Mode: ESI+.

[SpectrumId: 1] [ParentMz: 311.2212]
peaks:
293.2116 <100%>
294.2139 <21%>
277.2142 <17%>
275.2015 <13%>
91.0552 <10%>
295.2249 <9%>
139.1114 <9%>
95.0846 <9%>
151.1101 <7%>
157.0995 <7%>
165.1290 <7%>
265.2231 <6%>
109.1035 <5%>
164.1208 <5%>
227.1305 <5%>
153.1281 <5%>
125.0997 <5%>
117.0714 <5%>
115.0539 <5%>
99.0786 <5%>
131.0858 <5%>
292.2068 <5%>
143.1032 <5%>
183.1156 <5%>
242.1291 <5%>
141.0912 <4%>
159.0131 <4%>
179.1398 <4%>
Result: Neutral losses: H2O to 293.2116. Ion C18H31O4+, likely [M+H]+ of C18H30O4; structure open. A better scan would help confirm this. Confidence 0.74. Retention time: 6.0 min.

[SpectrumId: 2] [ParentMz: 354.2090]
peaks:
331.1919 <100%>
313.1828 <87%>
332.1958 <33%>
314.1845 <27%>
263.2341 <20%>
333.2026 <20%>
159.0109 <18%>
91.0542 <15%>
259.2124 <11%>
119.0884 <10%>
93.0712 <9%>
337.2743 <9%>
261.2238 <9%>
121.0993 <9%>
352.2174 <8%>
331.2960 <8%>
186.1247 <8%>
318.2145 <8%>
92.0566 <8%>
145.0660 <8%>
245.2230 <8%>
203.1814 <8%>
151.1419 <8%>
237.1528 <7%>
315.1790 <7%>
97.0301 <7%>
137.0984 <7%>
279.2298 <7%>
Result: Tentative composition C22H28NO3+. A better scan would help confirm this. Much of the strong signal is not assigned to this ion. Retention time: 6.0 min.

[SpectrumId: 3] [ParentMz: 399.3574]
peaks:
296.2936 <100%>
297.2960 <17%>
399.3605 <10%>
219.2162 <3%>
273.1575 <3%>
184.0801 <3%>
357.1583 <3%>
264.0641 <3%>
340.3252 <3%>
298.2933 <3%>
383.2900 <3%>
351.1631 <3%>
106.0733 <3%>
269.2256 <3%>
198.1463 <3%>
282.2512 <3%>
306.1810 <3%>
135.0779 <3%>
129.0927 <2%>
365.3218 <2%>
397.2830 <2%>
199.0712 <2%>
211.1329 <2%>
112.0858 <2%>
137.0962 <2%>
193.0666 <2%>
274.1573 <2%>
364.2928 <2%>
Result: [M+H]+ of C23H46N2O3; probably pendecamaine, CCCCCCCCCCCCCCCC(=O)NCCC[N+](C)(C)CC(=O)[O-] or a near isomer. Likely class: Carboxylic acids and derivatives. A better scan would help confirm this. Confidence 0.75. Retention time: 6.1 min.
Structure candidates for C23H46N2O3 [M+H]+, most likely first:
pendecamaine, CCCCCCCCCCCCCCCC(=O)NCCC[N+](C)(C)CC(=O)[O-] 75%
something else 25%

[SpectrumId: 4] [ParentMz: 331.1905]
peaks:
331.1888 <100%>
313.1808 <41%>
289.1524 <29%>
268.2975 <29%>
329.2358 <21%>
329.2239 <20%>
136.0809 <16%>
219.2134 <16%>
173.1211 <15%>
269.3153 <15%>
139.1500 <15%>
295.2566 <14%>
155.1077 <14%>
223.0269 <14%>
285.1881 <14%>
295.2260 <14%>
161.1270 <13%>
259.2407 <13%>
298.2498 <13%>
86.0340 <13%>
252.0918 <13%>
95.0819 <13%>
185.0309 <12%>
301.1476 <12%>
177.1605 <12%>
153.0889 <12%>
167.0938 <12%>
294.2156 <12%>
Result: Neutral losses: H2O to 313.1808. Main product ions: 313.1808 C20H25O3+, 155.1077 C9H15O2+. Tentative composition C20H27O4+. Much of the strong signal is not assigned to this ion. Retention time: 6.1 min.

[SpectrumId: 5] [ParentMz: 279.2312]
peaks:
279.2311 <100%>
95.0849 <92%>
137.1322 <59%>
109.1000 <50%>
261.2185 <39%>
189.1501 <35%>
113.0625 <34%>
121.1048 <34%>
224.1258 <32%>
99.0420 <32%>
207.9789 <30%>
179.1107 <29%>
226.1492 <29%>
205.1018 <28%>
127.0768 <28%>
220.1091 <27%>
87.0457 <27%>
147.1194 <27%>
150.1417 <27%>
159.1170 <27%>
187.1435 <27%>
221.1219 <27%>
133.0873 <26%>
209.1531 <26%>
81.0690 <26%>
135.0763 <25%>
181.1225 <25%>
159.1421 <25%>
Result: Main product ions: 209.1531 C13H21O2+, 181.1225 C11H17O2+, 137.1322 C10H17+, 95.0849 C7H11+, 81.0690 C6H9+. Ion formula C18H31O2+; adduct and structure open. Retention time: 6.1 min.

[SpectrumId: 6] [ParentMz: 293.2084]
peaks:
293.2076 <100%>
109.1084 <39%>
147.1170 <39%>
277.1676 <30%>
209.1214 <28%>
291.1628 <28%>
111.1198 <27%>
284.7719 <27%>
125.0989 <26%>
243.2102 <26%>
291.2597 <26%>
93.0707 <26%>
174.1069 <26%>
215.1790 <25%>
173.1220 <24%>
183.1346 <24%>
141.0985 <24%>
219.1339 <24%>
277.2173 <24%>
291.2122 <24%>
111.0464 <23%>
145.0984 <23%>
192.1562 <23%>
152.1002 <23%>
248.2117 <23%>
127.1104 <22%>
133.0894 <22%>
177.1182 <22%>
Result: Ion formula C16H30NaO3+; adduct and structure open. Another ion of the same compound would help confirm this. Much of the strong signal is not assigned to this ion. Retention time: 6.2 min.

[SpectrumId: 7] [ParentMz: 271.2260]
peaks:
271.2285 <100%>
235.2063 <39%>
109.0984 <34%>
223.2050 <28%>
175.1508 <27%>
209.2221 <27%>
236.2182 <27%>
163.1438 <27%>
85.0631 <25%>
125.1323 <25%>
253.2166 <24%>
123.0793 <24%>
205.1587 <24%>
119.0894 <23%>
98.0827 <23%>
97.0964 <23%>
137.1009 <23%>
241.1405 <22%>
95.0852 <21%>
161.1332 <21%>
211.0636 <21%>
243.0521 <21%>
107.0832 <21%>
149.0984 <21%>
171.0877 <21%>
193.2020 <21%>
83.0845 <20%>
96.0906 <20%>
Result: Ion formula C16H31O3+; adduct and structure open. A better scan would help confirm this. Much of the strong signal is not assigned to this ion. Retention time: 6.2 min.

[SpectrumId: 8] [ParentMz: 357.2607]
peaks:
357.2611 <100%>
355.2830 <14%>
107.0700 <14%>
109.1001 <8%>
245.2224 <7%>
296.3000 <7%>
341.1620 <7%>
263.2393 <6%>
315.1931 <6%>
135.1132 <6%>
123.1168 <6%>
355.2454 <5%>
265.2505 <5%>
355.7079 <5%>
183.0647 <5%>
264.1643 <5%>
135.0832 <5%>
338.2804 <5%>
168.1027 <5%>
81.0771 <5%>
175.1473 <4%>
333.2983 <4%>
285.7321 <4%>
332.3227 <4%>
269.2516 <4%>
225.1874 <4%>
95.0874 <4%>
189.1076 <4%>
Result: Tentative composition C18H38NaO5+. Another ion of the same compound would help confirm this. Retention time: 6.2 min.

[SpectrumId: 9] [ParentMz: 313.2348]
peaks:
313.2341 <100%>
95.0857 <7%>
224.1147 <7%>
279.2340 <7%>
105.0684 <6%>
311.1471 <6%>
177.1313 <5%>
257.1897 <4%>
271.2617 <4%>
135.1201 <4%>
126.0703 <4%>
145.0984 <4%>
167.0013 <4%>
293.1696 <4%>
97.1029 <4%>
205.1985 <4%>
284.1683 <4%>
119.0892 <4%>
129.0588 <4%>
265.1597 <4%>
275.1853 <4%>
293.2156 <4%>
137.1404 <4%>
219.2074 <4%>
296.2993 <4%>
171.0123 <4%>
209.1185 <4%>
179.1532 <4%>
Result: Ion formula C16H34NaO4+; adduct and structure open. Another ion of the same compound would help confirm this. Retention time: 6.2 min.

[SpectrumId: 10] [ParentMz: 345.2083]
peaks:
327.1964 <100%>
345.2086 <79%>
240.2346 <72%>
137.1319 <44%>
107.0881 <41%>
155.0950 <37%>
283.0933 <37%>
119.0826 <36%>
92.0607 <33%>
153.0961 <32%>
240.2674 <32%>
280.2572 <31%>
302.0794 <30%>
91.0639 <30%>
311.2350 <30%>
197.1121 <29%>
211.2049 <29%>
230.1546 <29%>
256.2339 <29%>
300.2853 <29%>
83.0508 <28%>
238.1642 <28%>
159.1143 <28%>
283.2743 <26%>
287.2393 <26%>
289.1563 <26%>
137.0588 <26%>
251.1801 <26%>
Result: Neutral losses: H2O to 327.1964. Tentative composition C21H29O4+. A better scan would help confirm this. Much of the strong signal is not assigned to this ion. Retention time: 6.3 min.

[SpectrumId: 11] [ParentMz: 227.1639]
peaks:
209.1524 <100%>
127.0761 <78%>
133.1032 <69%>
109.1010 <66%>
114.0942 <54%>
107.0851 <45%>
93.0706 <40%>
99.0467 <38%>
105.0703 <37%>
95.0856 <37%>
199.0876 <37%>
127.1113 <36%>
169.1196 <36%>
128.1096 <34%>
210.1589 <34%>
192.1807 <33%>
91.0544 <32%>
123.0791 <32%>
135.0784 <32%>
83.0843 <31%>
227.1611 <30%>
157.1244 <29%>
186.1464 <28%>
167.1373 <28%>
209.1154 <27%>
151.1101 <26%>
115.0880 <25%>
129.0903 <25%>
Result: Neutral losses: H2O to 209.1524. Fragment formulas: 209.1524 C13H21O2+, 127.0761 C7H11O2+. Ion formula C13H23O3+; adduct and structure open. Retention time: 6.3 min.

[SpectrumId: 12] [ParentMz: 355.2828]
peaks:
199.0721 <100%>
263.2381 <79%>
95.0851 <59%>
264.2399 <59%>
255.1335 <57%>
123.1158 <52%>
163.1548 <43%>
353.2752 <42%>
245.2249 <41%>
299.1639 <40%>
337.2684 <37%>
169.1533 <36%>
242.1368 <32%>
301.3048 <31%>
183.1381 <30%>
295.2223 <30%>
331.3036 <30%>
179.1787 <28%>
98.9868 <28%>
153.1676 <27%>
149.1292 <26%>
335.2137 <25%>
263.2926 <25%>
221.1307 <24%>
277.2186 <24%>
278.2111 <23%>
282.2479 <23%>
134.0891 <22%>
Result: Tentative composition C21H39O4+. A better scan would help confirm this. Much of the strong signal is not assigned to this ion. Retention time: 6.4 min.

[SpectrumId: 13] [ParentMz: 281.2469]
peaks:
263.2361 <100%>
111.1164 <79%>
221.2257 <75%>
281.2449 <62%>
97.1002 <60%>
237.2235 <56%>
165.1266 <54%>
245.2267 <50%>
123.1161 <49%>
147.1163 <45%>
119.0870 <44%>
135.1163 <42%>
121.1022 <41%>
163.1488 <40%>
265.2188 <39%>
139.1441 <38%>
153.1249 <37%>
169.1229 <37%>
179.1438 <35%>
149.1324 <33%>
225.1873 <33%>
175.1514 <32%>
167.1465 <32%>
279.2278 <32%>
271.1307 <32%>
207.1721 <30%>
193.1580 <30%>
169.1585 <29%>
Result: Neutral losses: H2O to 263.2361, C2H4O2 to 221.2257. Low-mass fragments fit 135.1163 C10H15+, 123.1161 C9H15+, 121.1022 C9H13+, 111.1164 C8H15+, 97.1002 C7H13+. Tentative formulas, best first: C18H33O2+ (72% of fragment height). Retention time: 6.4 min.

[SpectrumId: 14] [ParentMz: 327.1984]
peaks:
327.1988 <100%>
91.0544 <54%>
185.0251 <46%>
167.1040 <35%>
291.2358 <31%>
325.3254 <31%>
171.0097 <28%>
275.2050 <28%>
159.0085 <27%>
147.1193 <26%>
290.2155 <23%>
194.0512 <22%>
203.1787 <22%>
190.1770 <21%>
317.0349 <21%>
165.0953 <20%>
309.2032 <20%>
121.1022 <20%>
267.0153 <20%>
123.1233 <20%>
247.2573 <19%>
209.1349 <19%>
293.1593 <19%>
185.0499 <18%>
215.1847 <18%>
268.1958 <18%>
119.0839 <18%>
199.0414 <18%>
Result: Tentative composition C18H31O3S+. A better scan would help confirm this. Retention time: 6.4 min.

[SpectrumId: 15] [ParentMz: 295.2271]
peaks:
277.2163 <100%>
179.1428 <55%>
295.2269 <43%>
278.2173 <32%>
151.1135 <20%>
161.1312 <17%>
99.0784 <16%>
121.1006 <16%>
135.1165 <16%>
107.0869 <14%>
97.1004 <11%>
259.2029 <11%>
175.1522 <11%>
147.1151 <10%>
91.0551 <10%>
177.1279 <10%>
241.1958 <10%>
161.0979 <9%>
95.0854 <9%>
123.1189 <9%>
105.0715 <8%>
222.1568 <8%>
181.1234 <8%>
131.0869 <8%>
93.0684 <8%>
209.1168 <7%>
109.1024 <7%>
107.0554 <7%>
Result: Neutral losses: H2O to 277.2163. Peaks explained: 277.2163 C18H29O2+, 179.1428 C12H19O+. Ion C18H31O3+, likely [M+H]+ of C18H30O3; structure open. Confidence 0.84. Retention time: 6.4 min.

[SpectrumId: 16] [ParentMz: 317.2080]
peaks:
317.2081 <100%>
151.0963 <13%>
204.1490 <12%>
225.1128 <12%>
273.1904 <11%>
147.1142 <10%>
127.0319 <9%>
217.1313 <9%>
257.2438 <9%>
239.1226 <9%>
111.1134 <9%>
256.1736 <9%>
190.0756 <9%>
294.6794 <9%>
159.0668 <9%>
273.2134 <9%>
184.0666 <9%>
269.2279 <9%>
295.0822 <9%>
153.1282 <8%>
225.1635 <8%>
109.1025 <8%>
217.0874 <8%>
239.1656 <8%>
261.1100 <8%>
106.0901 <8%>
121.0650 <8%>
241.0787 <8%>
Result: Tentative composition C18H30NaO3+. Another ion of the same compound would help confirm this. Retention time: 6.4 min.

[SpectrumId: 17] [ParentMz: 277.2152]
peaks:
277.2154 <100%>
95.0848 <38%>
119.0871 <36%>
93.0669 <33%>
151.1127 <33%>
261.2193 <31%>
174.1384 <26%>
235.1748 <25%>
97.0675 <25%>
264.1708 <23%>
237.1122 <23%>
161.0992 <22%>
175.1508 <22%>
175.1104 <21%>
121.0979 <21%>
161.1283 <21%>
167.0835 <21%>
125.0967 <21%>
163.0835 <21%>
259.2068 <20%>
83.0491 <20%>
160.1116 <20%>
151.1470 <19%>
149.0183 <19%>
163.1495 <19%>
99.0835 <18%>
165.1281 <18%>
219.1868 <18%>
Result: Ion formula C18H29O2+; adduct and structure open. A better scan would help confirm this. Much of the strong signal is not assigned to this ion. Retention time: 6.5 min.

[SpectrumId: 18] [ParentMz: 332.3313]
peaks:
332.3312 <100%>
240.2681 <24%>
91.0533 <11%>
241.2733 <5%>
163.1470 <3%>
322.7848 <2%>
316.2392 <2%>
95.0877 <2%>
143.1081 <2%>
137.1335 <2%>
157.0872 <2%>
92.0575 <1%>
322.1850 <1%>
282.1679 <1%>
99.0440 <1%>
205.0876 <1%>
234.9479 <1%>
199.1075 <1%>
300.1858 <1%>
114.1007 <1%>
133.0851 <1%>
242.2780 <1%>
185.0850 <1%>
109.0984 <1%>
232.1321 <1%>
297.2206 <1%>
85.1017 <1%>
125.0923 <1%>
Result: Fragment formulas: 240.2681 C16H34N+, 137.1335 C10H17+, 91.0533 C7H7+, 85.1017 C6H13+. [M]+ of C23H42N; a weak lead is Benzyl-dimethyl-tetradecylammonium, CCCCCCCCCCCCCC[N+](C)(C)Cc1ccccc1 or something close to it. Likely class: Benzene and substituted derivatives. Confidence 0.62. Retention time: 6.5 min.
Structure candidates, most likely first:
Benzyl-dimethyl-tetradecylammonium, CCCCCCCCCCCCCC[N+](C)(C)Cc1ccccc1 as [M]+ 62%
N-benzylhexadecan-1-amine, CCCCCCCCCCCCCCCCNCc1ccccc1 as [M+H]+ 4%
Piptamine(antibiotic), CCCCCCCCCCCCCCCN(C)Cc1ccccc1 as [M+H]+ 3%
something else 31%

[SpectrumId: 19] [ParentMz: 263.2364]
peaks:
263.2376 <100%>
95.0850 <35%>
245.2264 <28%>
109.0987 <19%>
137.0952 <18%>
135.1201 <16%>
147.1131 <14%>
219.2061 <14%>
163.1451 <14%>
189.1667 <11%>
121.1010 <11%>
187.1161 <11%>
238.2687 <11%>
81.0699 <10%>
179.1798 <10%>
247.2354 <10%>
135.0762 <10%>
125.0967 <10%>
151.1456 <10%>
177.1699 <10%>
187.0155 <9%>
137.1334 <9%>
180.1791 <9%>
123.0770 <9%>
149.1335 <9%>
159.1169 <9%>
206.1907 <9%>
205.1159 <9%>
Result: Neutral losses: H2O to 245.2264. Peaks explained: 245.2264 C18H29+, 179.1798 C13H23+, 137.0952 C9H13O+, 121.1010 C9H13+, 95.0850 C7H11+, 81.0699 C6H9+. Ion formula C18H31O+; adduct and structure open. Retention time: 6.5 min.

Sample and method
Listed for the study as a whole: Homo sapiens, environmental samples
MS platform: maXis
Preparation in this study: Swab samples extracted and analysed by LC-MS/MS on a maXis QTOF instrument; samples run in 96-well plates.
Material: house floor surface
Dataset: Amazon skin and environmental samples
MassIVE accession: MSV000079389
